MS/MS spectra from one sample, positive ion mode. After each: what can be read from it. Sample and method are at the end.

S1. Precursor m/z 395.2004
95.0507 326 C6H7O+
105.0710 346 C8H9+
107.0514 501 C4H11OS+
109.0997 245 C8H13+
119.0889 225 C6H15S+
121.0636 189 C8H9O+
147.1156 551 C11H15+
152.0715 392 C8H10NO2+
155.0712 201 C8H11O3+
185.1288 243 C9H17N2O2+
211.1470 261
213.1653 219
229.1372 824 C11H21N2OS+
271.1465 217
272.1324 249 C13H22NO3S+
289.1593 999 C13H25N2O3S+
351.1820 284
393.2327 249
Result: Ion formula probably C20H31N2O4S+. This scan alone may not settle the call. (p = 0.70). Elutes at 408 s.

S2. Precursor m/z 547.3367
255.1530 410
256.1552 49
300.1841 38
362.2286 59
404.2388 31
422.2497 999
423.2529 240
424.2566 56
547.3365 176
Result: Likely formula C32H42N4O4 ([M+H]+, ion C32H43N4O4+). Likely class: Tetrapyrroles and derivatives. (p = 0.80). Elutes at 414 s.

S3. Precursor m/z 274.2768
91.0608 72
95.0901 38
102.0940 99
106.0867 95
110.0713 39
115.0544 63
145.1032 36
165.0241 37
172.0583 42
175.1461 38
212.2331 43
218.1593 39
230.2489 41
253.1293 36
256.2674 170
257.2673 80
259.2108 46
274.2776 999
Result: Ion formula C16H36NO2+; adduct and structure open. This scan alone may not settle the call. Elutes at 419 s.

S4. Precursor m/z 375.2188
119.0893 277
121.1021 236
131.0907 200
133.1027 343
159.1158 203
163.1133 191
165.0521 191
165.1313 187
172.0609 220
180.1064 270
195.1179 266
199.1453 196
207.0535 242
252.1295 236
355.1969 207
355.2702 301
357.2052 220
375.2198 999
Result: Ion formula probably C20H32NaO5+. This scan alone may not settle the call. Elutes at 421 s.

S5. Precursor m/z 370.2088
123.1151 247
132.0120 999 C4H6NO2S+
133.1031 280
146.0276 260 C5H8NO2S+
161.1298 220
180.1034 239 C10H14NO2+
189.1668 277 C11H25S+
195.1218 323 C12H19S+
206.0521 275
224.0630 280
247.1781 245
262.1733 240
264.1807 423 C16H26NS+
299.2001 263
308.1711 244 C17H26NO2S+ loss of C2H6O2
324.1987 482 C18H30NO2S+ loss of CH2O2
349.1600 240
370.2133 211
Result: Ion formula probably C19H32NO4S+. This scan alone may not settle the call. (p = 0.72). Elutes at 423 s.

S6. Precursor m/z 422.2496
108.0813 91 C7H10N+
119.0861 30
130.0665 999 C9H8N+
131.0690 81
150.0931 46 C9H12NO+
168.1035 468 C9H14NO2+
169.1049 103
180.1032 309 C10H14NO2+
181.1060 48
215.1821 40 C16H23+
257.1510 35
268.1191 33
286.0316 36
289.1334 34
293.1890 61
295.1451 56 C18H19N2O2+
296.1490 46
298.1325 67
Result: Likely formula C25H31N3O3 ([M+H]+, ion C25H32N3O3+). (p = 0.87). Elutes at 424 s.

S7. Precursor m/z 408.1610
125.0636 71
137.1069 52 C8H13N2+
145.1010 70 C11H13+
147.1208 94
159.1191 65 C12H15+
163.0703 48 C5H11N2O4+
193.1510 55
206.0885 59
263.0839 999
264.0865 124
281.0943 297
282.1005 63
291.0809 105
299.1693 48
309.0913 138
310.0933 53
353.2479 48
406.2656 47
Result: Ion formula probably C22H22N3O5+. This scan alone may not settle the call. (p = 0.73). Elutes at 424 s.
Chance of each structure for C22H21N3O5 [M+H]+: CC(C)C(NC(=O)c1cc2c([nH]c3ccccc32)c(-c2ccc(CO)o2)n1)C(=O)O (in silico), p=13%; other, p=87%

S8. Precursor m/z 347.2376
130.0672 110 C9H8N+
136.0652 76
146.0614 77 C9H8NO+
149.0724 466 C8H9N2O+
158.0619 192 C10H8NO+
159.0693 157
161.0730 123 C9H9N2O+
175.0887 659 C10H11N2O+
192.0676 184 C10H10NO3+
209.0945 80 C10H13N2O3+
218.0830 386 C12H12NO3+
221.0951 380 C11H13N2O3+
222.0975 76
244.2093 92 C17H26N+
270.1888 144 C18H24NO+ loss of C2H7NO2
287.2144 283 C18H27N2O+ loss of C2H4O2
330.2107 156 C20H28NO3+ loss of NH3
347.2374 999 C20H31N2O3+ precursor
Result: Likely formula C20H30N2O3 ([M+H]+, ion C20H31N2O3+). This scan alone may not settle the call. (p = 0.73). Elutes at 426 s.

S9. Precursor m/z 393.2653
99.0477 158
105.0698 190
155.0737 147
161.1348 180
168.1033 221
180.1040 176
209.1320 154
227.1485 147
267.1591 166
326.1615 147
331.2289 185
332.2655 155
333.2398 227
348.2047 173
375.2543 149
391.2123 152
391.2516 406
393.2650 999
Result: Ion formula probably C23H37O5+. This scan alone may not settle the call. Elutes at 435 s.

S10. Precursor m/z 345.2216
146.0621 559 C9H8NO+
147.0567 264 C8H7N2O+
158.0609 155 C10H8NO+
161.0718 234 C9H9N2O+
162.0564 261 C9H8NO2+
170.0627 143
172.0420 144
184.0795 210
185.0791 115
201.0671 150 C11H9N2O2+
205.0618 150 C10H9N2O3+
206.0700 161
219.0777 358 C11H11N2O3+
252.1270 127
284.2045 533 C19H26NO+ loss of CH3NO2
285.1996 999 C18H25N2O+ loss of C2H4O2
286.2042 217
345.2218 406 C20H29N2O3+ precursor
Result: Ion formula probably C20H29N2O3+. This scan alone may not settle the call. (p = 0.70). Elutes at 436 s.

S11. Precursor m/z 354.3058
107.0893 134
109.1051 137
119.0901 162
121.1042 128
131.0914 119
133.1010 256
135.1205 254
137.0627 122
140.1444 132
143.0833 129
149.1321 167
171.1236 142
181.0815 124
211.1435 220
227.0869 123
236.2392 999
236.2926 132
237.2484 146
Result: Ion formula probably C21H40NO3+. This scan alone may not settle the call. Some main peaks are unassigned, so the spectrum may be mixed. Elutes at 441 s.

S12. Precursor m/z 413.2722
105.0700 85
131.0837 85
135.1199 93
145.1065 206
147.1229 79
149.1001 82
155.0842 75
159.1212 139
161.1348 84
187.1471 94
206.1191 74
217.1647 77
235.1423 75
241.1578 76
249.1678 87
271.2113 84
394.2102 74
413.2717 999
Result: Ion formula probably C24H38NaO4+. This scan alone may not settle the call. Elutes at 446 s.

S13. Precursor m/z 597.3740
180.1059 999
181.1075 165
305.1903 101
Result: Ion formula probably C33H49N4O6+. This scan alone may not settle the call. Elutes at 448 s.

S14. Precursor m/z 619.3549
148.0744 139
180.1037 82 C10H14NO2+
202.0863 619
203.0889 93
313.1540 35
315.1721 999
316.1752 221
327.1709 306
328.1742 63
619.3544 219 C33H48N4NaO6+ precursor
Result: Likely Stercobilinogen, CCC1C(=O)NC(Cc2[nH]c(Cc3[nH]c(CC4NC(=O)C(C)C4CC)c(C)c3CCC(=O)O)c(CCC(=O)O)c2C)C1C (C33H48N4O6, [M+Na]+). (p = 0.76). Elutes at 448 s.
Chance of each structure for C33H48N4O6 [M+Na]+: Stercobilinogen, CCC1C(=O)NC(Cc2[nH]c(Cc3[nH]c(CC4NC(=O)C(C)C4CC)c(C)c3CCC(=O)O)c(CCC(=O)O)c2C)C1C, p=76%; other, p=24%

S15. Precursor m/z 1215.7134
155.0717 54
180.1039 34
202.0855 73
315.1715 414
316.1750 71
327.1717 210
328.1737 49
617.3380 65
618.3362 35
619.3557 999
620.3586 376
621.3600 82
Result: Ion formula probably C66H96N8NaO12+. Another ion of the same compound would help confirm this. Some main peaks are unassigned, so the spectrum may be mixed. Elutes at 450 s.

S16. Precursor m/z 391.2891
119.0866 331 C9H11+
121.1022 325 C9H13+
133.1025 384 C10H13+
145.1023 400 C11H13+
147.1179 837 C11H15+
149.1334 334 C11H17+
159.1178 405 C12H15+
161.1335 789 C12H17+
187.1495 323 C14H19+
199.1495 527 C15H19+
201.1655 556 C15H21+
213.1655 393 C16H21+
215.1809 841 C16H23+
309.2599 801 C23H33+ loss of CH6O4
327.2712 969 C23H35O+ loss of CH2O2 + H2O
337.2556 552 C24H33O+ loss of 3 H2O
355.2672 999 C24H35O2+ loss of 2 H2O
373.2770 334 C24H37O3+ loss of H2O
Result: Tentatively 12-Ketolithocholic acid, CC(CCC(=O)O)C1CCC2C3CCC4CC(O)CCC4(C)C3CC(=O)C12C (C24H38O4, [M+H]+). Likely class: Steroids and steroid derivatives. This scan alone may not settle the call. (p = 0.51). Elutes at 454 s.
Chance of each structure for C24H38O4 [M+H]+: 12-Ketolithocholic acid, CC(CCC(=O)O)C1CCC2C3CCC4CC(O)CCC4(C)C3CC(=O)C12C, p=51%; CC(CC(O)C(=O)O)C1CCC2C3CCC4CCCCC4(C)C3CC(=O)C12C, p=5%; 7beta-Hydroxy-12-oxo-5beta-cholan-24-oic Acid, CC(CCC(=O)O)C1CCC2C3C(O)CC4CCCCC4(C)C3CC(=O)C12C, p=4%; other, p=40%

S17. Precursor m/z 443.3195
107.0877 133 C8H11+
121.1017 112 C9H13+
123.1161 121 C9H15+
145.1018 148 C11H13+
149.0969 123 C10H13O+
151.0755 999 C9H11O2+
152.0774 157
161.0957 137 C11H13O+
173.1337 165 C13H17+
175.1105 135 C12H15O+
175.1505 127 C13H19+
189.1338 105
191.1084 247 C12H15O2+
225.1603 117
229.1695 102
239.1774 98 C18H23+
255.2153 99
299.1971 105
Result: Ion formula probably C28H43O4+. This scan alone may not settle the call. (p = 0.79). Elutes at 459 s.
Chance of each structure for C28H42O4 [M+H]+: CC(=CCCC(C)=CCCC1(C)CCc2cc(O)c(C)c(C)c2O1)CCC=C(CO)CO, p=11%; CC(=CCCC1(C)CCc2c(C)c(O)cc(C)c2O1)CCC=C(C)CCCC(C)C(=O)O, p=5%; atomaric acid, COc1cc(C)c(O)c(CC2(C)C(C)CCC3(C)C(CCC(=O)O)C(=C(C)C)CCC23)c1, p=4%; other, p=80%

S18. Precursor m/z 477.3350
95.0853 82 C7H11+
107.0870 116 C8H11+
119.0848 134 C9H11+
121.1032 99 C9H13+
135.1184 86 C10H15+
137.0600 135 C8H9O2+
141.0672 999 C6H9N2O2+
142.0705 108
147.0804 96 C10H11O+
149.0968 140 C10H13O+
151.0765 300 C9H11O2+
159.1187 116 C12H15+
180.1039 79 C10H14NO2+
191.1100 152
205.1230 118 C13H17O2+
417.3131 231 C25H41N2O3+ loss of C2H4O2
418.3175 103
477.3365 960 C27H45N2O5+ precursor
Result: Ion formula probably C27H45N2O5+. This scan alone may not settle the call. (p = 0.73). Elutes at 460 s.

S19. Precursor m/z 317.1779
105.0704 125 C8H9+
109.1061 79
119.0547 97
133.0662 265 C9H9O+
134.0723 269
151.0754 175 C9H11O2+
160.0881 63
161.0607 172 C10H9O2+
161.1332 65 C12H17+
162.0684 213
163.0728 60
175.1154 101
179.0725 999 C10H11O3+
180.0731 81
219.1045 82 C13H15O3+ loss of C6H10O
299.1688 113
315.0900 90
317.1787 300 C19H25O4+ precursor
Result: Ion formula probably C19H25O4+. This scan alone may not settle the call. (p = 0.70). Elutes at 462 s.

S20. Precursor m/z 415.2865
107.0862 231 C8H11+
119.0873 353 C9H11+
121.1026 241 C9H13+
133.1025 267 C10H13+
135.1185 231 C10H15+
147.1182 419 C11H15+
161.1334 294 C12H17+
163.1478 219
173.1327 183 C13H17+
175.1512 180
195.1397 172 C12H19O2+
201.1676 177
215.1814 214 C16H23+
357.2812 999
358.2835 191
381.3192 204
413.2722 196
415.2870 759 C24H40NaO4+ precursor
Result: Likely formula C24H40O4 ([M+Na]+, ion C24H40NaO4+). Likely class: Steroids and steroid derivatives. This scan alone may not settle the call. (p = 0.76). Elutes at 463 s.
Chance of each structure for C24H40O4 [M+Na]+: CC(CCC(=O)O)C1CCC2C3CCC4CC(O)CCC4(C)C3C(O)CC12C, p=5%; 1beta,3alpha-Dihydroxy-5beta-cholan-24-oic Acid, CC(CCC(=O)O)C1CCC2C3CCC4CC(O)CC(O)C4(C)C3CCC12C, p=4%; CC(CCC(=O)O)C1CCC2C3CCC4CCC(O)C(O)C4(C)C3CCC12C, p=4%; 11beta,12beta-Dihydroxy-5beta-cholan-24-oic Acid, CC(CCC(=O)O)C1CCC2C3CCC4CCCCC4(C)C3C(O)C(O)C12C, p=4%; 3beta,4beta-Dihydroxy-5beta-cholan-24-oic acid, CC(CCC(=O)O)C1CCC2C3CCC4C(O)C(O)CCC4(C)C3CCC12C, p=3%; other, p=80%

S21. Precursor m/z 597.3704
180.1033 999 C10H14NO2+
181.1065 116
303.1717 72
305.1870 112 C17H25N2O3+
345.1827 43
470.2703 75
595.3585 45
Result: Ion formula probably C33H49N4O6+. This scan alone may not settle the call. (p = 0.65). Elutes at 469 s.
Chance of each structure for C33H48N4O6 [M+H]+: Stercobilinogen, CCC1C(=O)NC(Cc2[nH]c(Cc3[nH]c(CC4NC(=O)C(C)C4CC)c(C)c3CCC(=O)O)c(CCC(=O)O)c2C)C1C, p=45%; other, p=55%

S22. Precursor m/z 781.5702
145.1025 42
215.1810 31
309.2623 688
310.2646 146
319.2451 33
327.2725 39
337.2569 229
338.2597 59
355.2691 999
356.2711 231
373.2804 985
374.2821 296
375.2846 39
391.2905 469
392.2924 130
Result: Ion formula C48H77O8+; adduct and structure open. Some main peaks are unassigned, so the spectrum may be mixed. Elutes at 471 s.

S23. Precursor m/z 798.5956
309.2599 277 C23H33+
310.2647 60
337.2553 158 C24H33O+
355.2666 613 C24H35O2+
356.2691 137
373.2777 908
374.2813 287
375.2834 62
391.2884 999
392.2910 264
393.2935 44
401.2572 52
408.3137 35
409.1797 67 C28H25O3+
410.2643 68
413.2705 539 C26H37O4+
605.4033 81 C35H57O8+
605.9042 55
Result: [2M+NH4]+ of C24H38O4; a weak lead is 12-Ketolithocholic acid, CC(CCC(=O)O)C1CCC2C3CCC4CC(O)CCC4(C)C3CC(=O)C12C or something close to it. Another ion of the same compound would help confirm this. (p = 0.55). Elutes at 473 s.

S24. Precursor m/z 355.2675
121.1014 570 C9H13+
133.1008 481 C10H13+
137.0606 999 C8H9O2+
145.1043 829
147.1172 759 C11H15+
149.1349 667
159.1182 609 C12H15+
161.1328 441 C12H17+
163.0765 410 C10H11O2+
171.1188 407 C13H15+
173.1368 536
177.0909 445 C11H13O2+
186.2222 410
215.1791 536 C16H23+
216.1955 479
229.1938 415 C17H25+
247.1674 465 C16H23O2+
309.2617 720 C23H33+ loss of CH2O2
Result: Ion formula probably C24H35O2+. This scan alone may not settle the call. (p = 0.73). Elutes at 476 s.

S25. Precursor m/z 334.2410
86.0990 53
95.0517 61
107.0480 45 C7H7O+
112.0735 68
123.0454 425 C7H7O2+
123.0844 47
135.1175 76 C10H15+
140.1113 63
142.1240 83 C8H16NO+
154.1227 60 C9H16NO+
161.0877 41
163.0753 93 C10H11O2+
224.2025 75 C14H26NO+
227.1478 44
246.1484 43 C15H20NO2+ loss of C5H12O
314.2241 47
315.2327 66
334.2404 999 C20H32NO3+ precursor
Result: Ion formula probably C20H32NO3+. (p = 0.55). Elutes at 478 s.

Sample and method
Source: Homo sapiens
Acquired on: maXis
Study design: MS/MS data were collected from human stool samples in a time course study.
Method: maXis instrument, MS/MS
Material: stool
Dataset: Human Stool Study from Human Stool
